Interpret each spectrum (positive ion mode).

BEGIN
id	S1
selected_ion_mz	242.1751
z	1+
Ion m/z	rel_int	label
81.070	2	C6H9+
84.081	2	C5H10N+
95.086	2	C7H11+
100.076	19	C5H10NO+
101.060	3	C5H9O2+
122.097	2	C8H12N+
123.080	2	C8H11O+
138.128	7	C9H16N+
141.091	3	C8H13O2+
182.081	4
182.117	2	C10H16NO2+ loss of C3H8O
192.065	3
196.096	3
198.103	11
210.077	3
224.092	8
224.165	4	C13H22NO2+ loss of H2O
242.175	100	C13H24NO3+ (precursor)
END
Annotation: Ion formula probably C13H24NO3+. Confidence 0.80. It comes off at 217 s.

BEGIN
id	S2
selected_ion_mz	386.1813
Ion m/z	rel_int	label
231.102	27
245.081	23
245.117	22	C15H17O3+
259.097	34	C15H15O4+
273.113	24	C16H17O4+
277.108	28	C15H17O5+
287.092	30	C16H15O5+ loss of C2H13NO3
287.128	43	C17H19O4+ loss of CH9NO4
305.103	54	C16H17O6+ loss of C2H11NO2
305.139	41	C17H21O5+ loss of CH7NO3
315.123	35	C18H19O5+ loss of H9NO3
323.114	53	C16H19O7+ loss of C2H9NO
333.097	55
333.134	70	C18H21O6+ loss of 2 H2O + NH3
351.108	100
351.145	77
369.120	56
369.156	36
END
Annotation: Ion C18H28NO8+, likely [M+NH4]+ of C18H24O8; structure open. Confidence 0.98. It comes off at 216 s.

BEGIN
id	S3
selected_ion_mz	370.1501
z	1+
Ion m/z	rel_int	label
89.060	50	C4H9O2+
99.044	39	C5H7O2+
101.060	31	C5H9O2+
111.044	40	C6H7O2+
133.086	36	C6H13O3+
243.101	26	C15H15O3+
289.107	52	C16H17O5+ loss of CH7NO3
289.144	29
307.119	43	C16H19O6+ loss of CH5NO2
317.103	49	C17H17O6+ loss of 2 H2O + NH3
317.139	50
335.114	100
335.150	54
338.170	31
352.141	46
353.126	94
353.162	26
370.151	32	C17H24NO8+ (precursor)
END
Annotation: Ion C17H24NO8+, likely [M+NH4]+ of C17H20O8; structure open. Confidence 0.84. It comes off at 215 s.

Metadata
Acquired on: Q Exactive
Study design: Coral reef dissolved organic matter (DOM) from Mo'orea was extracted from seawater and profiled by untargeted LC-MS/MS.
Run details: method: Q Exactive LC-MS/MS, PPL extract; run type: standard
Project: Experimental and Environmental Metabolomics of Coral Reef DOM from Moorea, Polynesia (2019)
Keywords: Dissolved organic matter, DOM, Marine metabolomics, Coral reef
